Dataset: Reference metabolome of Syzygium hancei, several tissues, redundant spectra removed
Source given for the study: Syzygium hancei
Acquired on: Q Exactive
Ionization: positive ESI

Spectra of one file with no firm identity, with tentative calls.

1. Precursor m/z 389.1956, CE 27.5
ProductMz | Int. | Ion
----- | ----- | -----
55.0187 | 9 | C3H3O+
55.0549 | 8 | C4H7+
67.0551 | 20 | C5H7+
69.0706 | 15 | C5H9+
79.0549 | 33 | C6H7+
81.0342 | 7 | C5H5O+
81.0706 | 40 | C6H9+
91.0550 | 25 | C7H7+
93.0704 | 28 | C7H9+
95.0495 | 15 | C6H7O+
95.0861 | 29 | C7H11+
97.0654 | 8 | C6H9O+
103.0547 | 10 | C8H7+
105.0703 | 30 | C8H9+
107.0496 | 48 | C7H7O+
107.0860 | 18 | C8H11+
109.1016 | 16 | C8H13+
119.0859 | 15 | C9H11+
121.1015 | 15 | C9H13+
131.0853 | 9 | C10H11+
133.1014 | 14 | C10H13+
135.0807 | 17 | C9H11O+
135.1169 | 7 | C10H15+
143.0856 | 11 | C11H11+
145.1012 | 8 | C11H13+
147.1168 | 10 | C11H15+
149.1323 | 8 | C11H17+
153.0183 | 11 | C7H5O4+
157.1015 | 7 | C12H13+
159.1173 | 10 | C12H15+
163.0752 | 25 | C10H11O2+
167.0342 | 13 | C8H7O4+
167.0704 | 35 | C9H11O3+
181.0859 | 13 | C10H13O3+
195.1018 | 100 | C11H15O3+
235.1331 | 11 | C14H19O3+
Best ion formula, uncertain: C22H29O6+.

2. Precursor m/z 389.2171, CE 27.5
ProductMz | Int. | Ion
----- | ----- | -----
67.0549 | 12 | C5H7+
69.0343 | 13 | C4H5O+
79.0550 | 13 | C6H7+
81.0705 | 13 | C6H9+
85.0290 | 14 | C4H5O2+
91.0549 | 62 | C7H7+
93.0704 | 12 | C7H9+
95.0497 | 61 | C6H7O+
99.0446 | 21 | C5H7O2+
103.0545 | 23 | C8H7+
105.0705 | 17 | C8H9+
107.0864 | 15 | C8H11+
109.0651 | 12 | C7H9O+
109.1015 | 11 | C8H13+
131.0493 | 41 | C9H7O+
133.1011 | 13 | C10H13+
137.0600 | 23 | C8H9O2+
147.0440 | 12 | C9H7O2+
151.0756 | 16 | C9H11O2+
153.0913 | 18 | C9H13O2+
163.0755 | 16 | C10H11O2+
167.0708 | 19 | C9H11O3+
167.1428 | 11 | C11H19O+
175.0756 | 100 | C11H11O2+
191.1429 | 14 | C13H19O+
195.1019 | 16 | C11H15O3+
207.0652 | 43 | C11H11O4+
209.1537 | 55 | C13H21O2+
219.1018 | 68 | 
227.1646 | 17 | C13H23O3+
241.0985 | 17 | 
255.1132 | 23 | 
283.1074 | 25 | 
311.1006 | 13 | 
329.1129 | 60 | 
357.1064 | 37 | 
Best ion formula, uncertain: C19H33O8+.
Candidates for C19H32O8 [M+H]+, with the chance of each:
  Phlomuroside, CC(C=CC12OC1(C)CC(O)CC2(C)C)OC1OC(CO)C(O)C(O)C1O: 0.18
  5a,6a-Epoxy-7E-megastigmene-3a,9e-diol 3-glucoside, CC(O)C=CC12OC1(C)CC(OC1OC(CO)C(O)C(O)C1O)CC2(C)C: 0.09
  Rehmaionoside C, CC(=O)C=CC1(O)C(C)(C)CCCC1(C)OC1OC(CO)C(O)C(O)C1O: 0.07
  not listed: 0.66

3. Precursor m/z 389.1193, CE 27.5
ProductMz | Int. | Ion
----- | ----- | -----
81.0341 | 3 | 
85.0290 | 4 | 
95.0245 | 13 | C4H3N2O+
97.0289 | 13 | C5H5O2+
98.9759 | 3 | 
113.0349 | 100 | C4H5N2O2+
127.0392 | 5 | C6H7O3+
153.0183 | 4 | C7H5O4+
239.0662 | 33 | C10H11N2O5+
Ion C15H21N2O10+, likely [M+H]+ of C15H20N2O10; structure open.

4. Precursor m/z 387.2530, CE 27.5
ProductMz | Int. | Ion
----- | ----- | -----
55.0551 | 7 | C4H7+
67.0551 | 37 | C5H7+
68.9979 | 5 | C3HO2+
69.0707 | 8 | C5H9+
79.0549 | 19 | C6H7+
81.0343 | 13 | C5H5O+
81.0706 | 41 | C6H9+
91.0548 | 12 | C7H7+
93.0705 | 19 | C7H9+
95.0495 | 5 | C6H7O+
95.0861 | 32 | C7H11+
105.0704 | 9 | C8H9+
107.0498 | 4 | C7H7O+
107.0859 | 12 | C8H11+
109.1015 | 16 | C8H13+
111.0080 | 10 | C5H3O3+
117.0704 | 4 | 
119.0857 | 8 | C9H11+
121.1015 | 9 | C9H13+
123.1171 | 9 | C9H15+
127.0392 | 100 | C6H7O3+
131.0855 | 7 | C10H11+
133.1012 | 5 | C10H13+
135.1172 | 7 | C10H15+
137.1328 | 4 | C10H17+
145.1013 | 6 | C11H13+
147.1172 | 4 | C11H15+
149.1325 | 5 | C11H17+
155.0700 | 5 | C8H11O3+
161.1329 | 5 | C12H17+
167.0706 | 7 | C9H11O3+
181.0495 | 25 | C9H9O4+
233.1535 | 8 | C15H21O2+
243.2113 | 6 | C18H27+
261.2219 | 8 | C18H29O+
387.2541 | 17 | precursor
Ion C24H35O4+, likely [M+H]+ of C24H34O4; structure open.
Candidates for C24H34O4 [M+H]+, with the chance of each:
  CCC=CCC=CCC=CCCCCCCCC(=O)Cc1cc(O)cc(=O)o1 (in silico): 0.06
  Moniliferanone C, CCC=CCC=CCC=CCCCCCCCC(=O)c1c(O)cc(O)cc1O: 0.04
  not listed: 0.90

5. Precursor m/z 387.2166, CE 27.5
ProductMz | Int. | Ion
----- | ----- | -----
53.0395 | 4 | C4H5+
55.0551 | 5 | C4H7+
67.0551 | 26 | C5H7+
69.0707 | 5 | C5H9+
79.0549 | 24 | C6H7+
81.0342 | 46 | C5H5O+
81.0705 | 20 | C6H9+
91.0549 | 19 | C7H7+
93.0705 | 14 | C7H9+
95.0497 | 16 | C6H7O+
95.0861 | 12 | C7H11+
105.0704 | 11 | C8H9+
107.0496 | 21 | C7H7O+
107.0861 | 8 | C8H11+
109.1014 | 5 | C8H13+
117.0704 | 9 | C9H9+
119.0858 | 8 | C9H11+
121.0651 | 12 | C8H9O+
121.1016 | 6 | C9H13+
127.0391 | 7 | C6H7O3+
131.0858 | 15 | C10H11+
133.1014 | 5 | C10H13+
135.0806 | 8 | C9H11O+
137.0598 | 7 | C8H9O2+
145.1011 | 8 | C11H13+
147.0804 | 7 | C10H11O+
151.0754 | 8 | C9H11O2+
155.0705 | 17 | C8H11O3+
167.0706 | 30 | C9H11O3+
171.1167 | 5 | C13H15+
175.0755 | 5 | C11H11O2+
181.0497 | 100 | C9H9O4+
183.0651 | 5 | C9H11O4+
215.1431 | 7 | C15H19O+
233.1538 | 36 | C15H21O2+
387.2155 | 12 | precursor
Ion C23H31O5+, likely [M+H]+ of C23H30O5; structure open. Class: Organooxygen compounds.
Candidates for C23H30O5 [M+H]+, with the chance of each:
  COc1cc(O)c(C(=O)CCCCCCCCc2ccc(O)cc2)c(OC)c1 (in silico): 0.19
  not listed: 0.81

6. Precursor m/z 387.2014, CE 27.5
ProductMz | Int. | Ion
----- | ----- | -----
59.0500 | 18 | C3H7O+
67.0551 | 14 | C5H7+
69.0343 | 54 | C4H5O+
79.0549 | 26 | C6H7+
81.0706 | 79 | C6H9+
85.0291 | 42 | C4H5O2+
91.0548 | 23 | C7H7+
93.0704 | 22 | C7H9+
95.0860 | 22 | C7H11+
97.0288 | 23 | C5H5O2+
105.0701 | 18 | C8H9+
107.0496 | 33 | C7H7O+
107.0861 | 15 | C8H11+
109.1015 | 20 | C8H13+
119.0855 | 14 | C9H11+
121.0651 | 21 | C8H9O+
121.1013 | 44 | C9H13+
123.0444 | 14 | C7H7O2+
123.0808 | 14 | C8H11O+
125.0599 | 25 | C7H9O2+
133.1014 | 14 | C10H13+
137.0598 | 66 | C8H9O2+
137.0962 | 33 | C9H13O+
139.1118 | 100 | C9H15O+
151.0389 | 16 | C8H7O3+
161.0965 | 17 | C11H13O+
165.0910 | 25 | C10H13O2+
167.0706 | 74 | C9H11O3+
173.0964 | 21 | C12H13O+
181.0498 | 24 | C9H9O4+
181.0860 | 55 | C10H13O3+
181.1221 | 66 | C11H17O2+
201.0907 | 20 | C13H13O2+
207.1382 | 71 | C13H19O2+
225.1485 | 89 | C13H21O3+
233.1167 | 19 | 
Ion C19H31O8+, likely [M+H]+ of C19H30O8; structure open.
Candidates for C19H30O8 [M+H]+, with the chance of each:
  CC(=O)C=CC12OC1(C)CC(OC1OC(CO)C(O)C(O)C1O)CC2(C)C: 0.38
  CC(=O)C=CC1C2(C)COC1(C)CC(OC1OC(CO)C(O)C(O)C1O)C2: 0.13
  CC(=O)C=CC12OC(CC1(C)C)CC2(C)OC1OC(CO)C(O)C(O)C1O: 0.04
  not listed: 0.45

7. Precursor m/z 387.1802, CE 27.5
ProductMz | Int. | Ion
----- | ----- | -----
67.0551 | 25 | C5H7+
79.0549 | 28 | C6H7+
81.0707 | 57 | C6H9+
91.0549 | 44 | C7H7+
93.0703 | 18 | C7H9+
95.0499 | 15 | C6H7O+
95.0863 | 23 | C7H11+
103.0548 | 39 | C8H7+
105.0704 | 29 | C8H9+
107.0495 | 24 | C7H7O+
107.0862 | 16 | C8H11+
109.0654 | 17 | C7H9O+
115.0548 | 14 | C9H7+
117.0702 | 31 | C9H9+
119.0856 | 18 | C9H11+
128.0623 | 13 | C10H8+•
131.0495 | 22 | C9H7O+
135.0804 | 18 | C9H11O+
137.0599 | 69 | C8H9O2+
141.0547 | 52 | C7H9O3+
143.0856 | 30 | C11H11+
145.1012 | 13 | C11H13+
151.0755 | 47 | C9H11O2+
153.0546 | 19 | C8H9O3+
163.0755 | 49 | C10H11O2+
165.0914 | 22 | C10H13O2+
167.0341 | 44 | C8H7O4+
171.0807 | 32 | C12H11O+
175.0757 | 54 | C11H11O2+
188.0831 | 23 | C12H12O2+•
203.1067 | 100 | C13H15O2+
247.1694 | 21 | C16H23O2+
281.1171 | 13 | C18H17O3+
299.1284 | 33 | C18H19O4+ (loss of C4H8O2)
327.1585 | 25 | 
387.1772 | 16 | precursor
Ion C22H27O6+, likely [M+H]+ of C22H26O6; structure open.
Candidates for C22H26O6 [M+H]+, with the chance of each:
  COc1cc(C2Oc3c(OC)cc(CCCOC(C)=O)cc3C2C)ccc1O (in silico): 0.13
  Piperbetol, C=CCC12C=C(OC)C(=O)C(C(c3ccc(O)c(OC)c3)C1C)C2OC(C)=O: 0.04
  not listed: 0.83

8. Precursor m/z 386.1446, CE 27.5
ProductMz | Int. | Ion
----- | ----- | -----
69.0343 | 11 | C4H5O+
70.0659 | 81 | C4H8N+
78.0346 | 15 | C5H4N+
81.0342 | 17 | C5H5O+
85.0291 | 11 | C4H5O2+
96.0448 | 3 | 
97.0287 | 5 | C5H5O2+
106.0292 | 65 | C6H4NO+
109.0288 | 11 | C6H5O2+
123.0442 | 11 | C7H7O2+
124.0395 | 100 | C6H6NO2+
127.0394 | 7 | C6H7O3+
147.0442 | 8 | C9H7O2+
165.0543 | 4 | C9H9O3+
166.0502 | 3 | 
177.0547 | 33 | C10H9O3+
232.0604 | 5 | 
250.0712 | 25 | C12H12NO5+
268.0816 | 36 | C12H14NO6+
286.0921 | 5 | C12H16NO7+
329.1013 | 12 | 
Ion C17H24NO9+, likely [M+H]+ of C17H23NO9; structure open.

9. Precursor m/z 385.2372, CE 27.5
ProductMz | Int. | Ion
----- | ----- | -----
55.0551 | 8 | C4H7+
67.0551 | 24 | C5H7+
69.0706 | 5 | C5H9+
79.0550 | 50 | C6H7+
81.0706 | 37 | C6H9+
91.0548 | 26 | C7H7+
93.0705 | 70 | C7H9+
95.0498 | 4 | 
95.0861 | 24 | C7H11+
105.0704 | 16 | C8H9+
107.0860 | 44 | C8H11+
109.1016 | 7 | C8H13+
119.0859 | 10 | C9H11+
121.1015 | 28 | C9H13+
127.0393 | 11 | C6H7O3+
131.0858 | 5 | C10H11+
133.1014 | 14 | C10H13+
135.1171 | 43 | C10H15+
139.0391 | 36 | C7H7O3+
145.1018 | 7 | C11H13+
147.1168 | 7 | C11H15+
149.1325 | 27 | C11H17+
153.0184 | 100 | C7H5O4+
159.1169 | 4 | C12H15+
161.1325 | 5 | C12H17+
163.1485 | 7 | C12H19+
165.0551 | 9 | C9H9O3+
175.1482 | 8 | C13H19+
181.0496 | 9 | C9H9O4+
193.0863 | 4 | C11H13O3+
215.1796 | 12 | C16H23+
217.1958 | 7 | C16H25+
241.1958 | 9 | C18H25+
259.2059 | 25 | C18H27O+
367.2284 | 9 | C24H31O3+ (loss of H2O)
385.2375 | 62 | precursor
Ion C24H33O4+, likely [M+H]+ of C24H32O4; structure open.
Candidates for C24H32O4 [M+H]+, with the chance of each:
  CCC=CCC=CCC=CCC=CCCCCC(=O)c1c(O)cc(O)cc1O: 0.26
  not listed: 0.74

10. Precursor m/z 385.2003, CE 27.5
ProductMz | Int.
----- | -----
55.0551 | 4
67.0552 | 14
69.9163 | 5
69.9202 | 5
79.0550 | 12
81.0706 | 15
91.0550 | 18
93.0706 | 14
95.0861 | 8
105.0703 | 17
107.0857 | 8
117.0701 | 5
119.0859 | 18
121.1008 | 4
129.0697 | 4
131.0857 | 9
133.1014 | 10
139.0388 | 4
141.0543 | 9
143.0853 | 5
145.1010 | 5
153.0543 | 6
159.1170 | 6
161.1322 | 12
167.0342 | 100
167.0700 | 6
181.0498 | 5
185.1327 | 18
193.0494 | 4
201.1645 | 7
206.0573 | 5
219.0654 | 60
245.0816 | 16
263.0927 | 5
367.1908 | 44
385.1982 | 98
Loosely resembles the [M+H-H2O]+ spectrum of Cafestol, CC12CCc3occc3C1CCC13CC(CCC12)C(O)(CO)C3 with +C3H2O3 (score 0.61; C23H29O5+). Formula candidates: C23H29O5+, score 0.76. Assuming C23H29O5+: fragment formulas: 367.1908 C23H27O4+, 263.0927 C14H15O5+, 245.0816 C14H13O4+, 219.0654 C12H11O4+, 201.1645 C15H21+, 193.0494 C10H9O4+, 185.1327 C14H17+, 181.0498 C9H9O4+, 167.0700 C9H11O3+, 167.0342 C8H7O4+, 161.1322 C12H17+, 159.1170 C12H15+, 153.0543 C8H9O3+, 145.1010 C11H13+, 143.0853 C11H11+, 141.0543 C7H9O3+, 139.0388 C7H7O3+, 133.1014 C10H13+, 131.0857 C10H11+, 129.0697 C10H9+, 119.0859 C9H11+, 117.0701 C9H9+, 107.0857 C8H11+, 105.0703 C8H9+, 95.0861 C7H11+, 93.0706 C7H9+, 91.0550 C7H7+, 81.0706 C6H9+, 79.0550 C6H7+, 67.0552 C5H7+, 55.0551 C4H7+. Neutral losses: H2O to 367.1908.

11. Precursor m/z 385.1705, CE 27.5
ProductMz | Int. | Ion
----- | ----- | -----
55.0550 | 11 | C4H7+
56.9655 | 9 | 
57.0343 | 16 | C3H5O+
59.0500 | 32 | C3H7O+
69.0343 | 41 | C4H5O+
71.0499 | 9 | C4H7O+
73.0292 | 9 | C3H5O2+
73.0656 | 86 | C4H9O+
81.0340 | 11 | C5H5O+
83.0498 | 25 | C5H7O+
85.0291 | 79 | C4H5O2+
87.0447 | 9 | C4H7O2+
93.0552 | 17 | C3H9O3+
97.0288 | 31 | C5H5O2+
98.9757 | 17 | 
101.0602 | 36 | C5H9O2+
105.0549 | 10 | C4H9O3+
105.0702 | 21 | C8H9+
107.0496 | 93 | C7H7O+
109.0286 | 17 | C6H5O2+
116.9862 | 13 | 
119.0705 | 15 | C5H11O3+
125.0233 | 10 | C6H5O3+
127.0392 | 33 | C6H7O3+
133.0648 | 25 | C9H9O+
141.0186 | 9 | C6H5O4+
145.0501 | 17 | C6H9O4+
153.0183 | 100 | C7H5O4+
161.0597 | 34 | C10H9O2+
167.0704 | 13 | C9H11O3+
193.0862 | 19 | C11H13O3+
219.0175 | 10 | 
237.0282 | 10 | 
245.0490 | 20 | 
251.0921 | 10 | C13H15O5+
254.0548 | 29 | 
Best ion formula, uncertain: C15H29O11+.
Candidates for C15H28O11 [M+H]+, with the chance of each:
  CCCOC1OC(CO)C(OC2OC(CO)C(O)C(O)C2O)C(O)C1O: 0.13
  CCCOC1OC(COC2OC(CO)C(O)C(O)C2O)C(O)C(O)C1O: 0.06
  1,3,3'-tri-O-methyl-4alpha-mannobiose, COC1OC(CO)C(OC2OC(CO)C(O)C(OC)C2O)C(OC)C1O: 0.06
  not listed: 0.75

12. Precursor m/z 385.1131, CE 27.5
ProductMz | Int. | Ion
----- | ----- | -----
57.0343 | 3 | 
61.0292 | 3 | 
69.0343 | 7 | C4H5O+
69.8841 | 9 | 
71.0136 | 5 | C3H3O2+
73.0291 | 7 | C3H5O2+
73.0657 | 9 | C4H9O+
79.0550 | 4 | C6H7+
85.0291 | 18 | C4H5O2+
95.0137 | 4 | 
97.0290 | 8 | C5H5O2+
107.0496 | 100 | C7H7O+
109.0288 | 3 | 
113.0240 | 5 | C5H5O3+
127.0391 | 4 | 
131.0343 | 4 | C5H7O4+
131.0495 | 7 | C9H7O+
141.0182 | 6 | C6H5O4+
161.0598 | 4 | 
169.0649 | 4 | C12H9O+
189.0548 | 5 | C11H9O3+
191.0702 | 10 | C11H11O3+
197.0595 | 4 | C13H9O2+
205.1223 | 4 | 
209.0807 | 14 | C11H13O4+
215.0715 | 4 | 
219.0656 | 7 | C12H11O4+
223.1329 | 6 | C13H19O3+
229.0863 | 4 | 
239.0565 | 5 | 
245.0454 | 4 | 
257.0819 | 6 | C15H13O4+
260.0669 | 10 | 
275.0913 | 28 | C15H15O5+
277.0716 | 4 | C14H13O6+
319.0826 | 3 | 
Ion C17H21O10+, likely [M+H]+ of C17H20O10; structure open.

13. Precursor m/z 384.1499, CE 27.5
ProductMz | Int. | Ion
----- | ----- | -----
53.0394 | 10 | C4H5+
55.0187 | 10 | C3H3O+
57.0343 | 7 | C3H5O+
61.0292 | 9 | C2H5O2+
69.0344 | 39 | C4H5O+
71.0499 | 10 | C4H7O+
73.0292 | 83 | C3H5O2+
81.0343 | 30 | C5H5O+
85.0291 | 77 | C4H5O2+
91.0396 | 78 | C3H7O3+
91.0548 | 16 | C7H7+
97.0290 | 86 | C5H5O2+
98.9758 | 12 | 
99.0446 | 14 | C5H7O2+
107.0495 | 15 | C7H7O+
109.0288 | 40 | C6H5O2+
116.9861 | 12 | 
123.0441 | 8 | C7H7O2+
127.0393 | 81 | C6H7O3+
130.0654 | 11 | C9H8N+
132.0445 | 9 | C8H6NO+
136.0758 | 36 | C8H10NO+
138.0549 | 24 | C7H8NO2+
145.0498 | 68 | C6H9O4+
153.0184 | 100 | C7H5O4+
154.0214 | 9 | 
158.0604 | 17 | C10H8NO+
175.0869 | 19 | 
177.0067 | 8 | 
203.0823 | 9 | 
217.0708 | 51 | C9H13O6+
221.0929 | 28 | 
235.0815 | 23 | C9H15O7+
237.0283 | 9 | 
238.0526 | 8 | 
247.0474 | 10 | 
Ion C14H26NO11+, likely [M+H]+ of C14H25NO11; structure open.

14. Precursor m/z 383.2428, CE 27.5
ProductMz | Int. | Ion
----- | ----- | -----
55.0551 | 11 | C4H7+
59.0500 | 5 | C3H7O+
67.0551 | 100 | C5H7+
69.0708 | 3 | 
79.0549 | 4 | C6H7+
81.0706 | 16 | C6H9+
83.0862 | 6 | C6H11+
85.0654 | 3 | 
91.0548 | 9 | C7H7+
93.0705 | 4 | C7H9+
95.0861 | 8 | C7H11+
107.0860 | 4 | 
109.1016 | 80 | C8H13+
111.0809 | 4 | 
119.0859 | 8 | C9H11+
137.0961 | 4 | C9H13O+
155.1066 | 5 | C9H15O2+
173.1174 | 25 | C9H17O3+
383.2451 | 33 | precursor
Best ion formula, uncertain: C21H35O6+. This spectrum alone may not be enough to confirm it.

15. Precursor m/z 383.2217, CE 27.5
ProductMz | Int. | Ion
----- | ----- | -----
55.0551 | 13 | C4H7+
67.0551 | 45 | C5H7+
69.0709 | 5 | C5H9+
79.0550 | 15 | C6H7+
81.0706 | 35 | C6H9+
91.0549 | 8 | C7H7+
93.0706 | 10 | C7H9+
95.0861 | 26 | C7H11+
105.0704 | 4 | C8H9+
107.0859 | 5 | C8H11+
109.1016 | 10 | C8H13+
119.0856 | 4 | C9H11+
123.1170 | 3 | C9H15+
139.0392 | 5 | C7H7O3+
153.0184 | 43 | C7H5O4+
163.0393 | 5 | C9H7O3+
179.0344 | 10 | C9H7O4+
181.0497 | 4 | C9H9O4+
192.0418 | 14 | C10H8O4+•
205.0497 | 65 | C11H9O4+
219.0658 | 6 | C12H11O4+
231.0650 | 15 | C13H11O4+
233.0809 | 13 | C13H13O4+
245.0810 | 5 | C14H13O4+
247.0965 | 4 | C14H15O4+
261.1115 | 6 | 
275.1284 | 4 | C16H19O4+
289.1436 | 4 | C17H21O4+ (loss of C7H10)
301.1439 | 3 | C18H21O4+ (loss of C6H10)
303.1595 | 3 | C18H23O4+ (loss of C6H8)
313.1423 | 5 | 
315.1603 | 4 | C19H23O4+ (loss of C5H8)
327.1589 | 9 | C20H23O4+ (loss of C4H8)
341.1748 | 8 | C21H25O4+ (loss of C3H6)
365.2129 | 4 | 
383.2218 | 100 | precursor
Ion C24H31O4+, likely [M+H]+ of C24H30O4; structure open. Class: Benzopyrans.
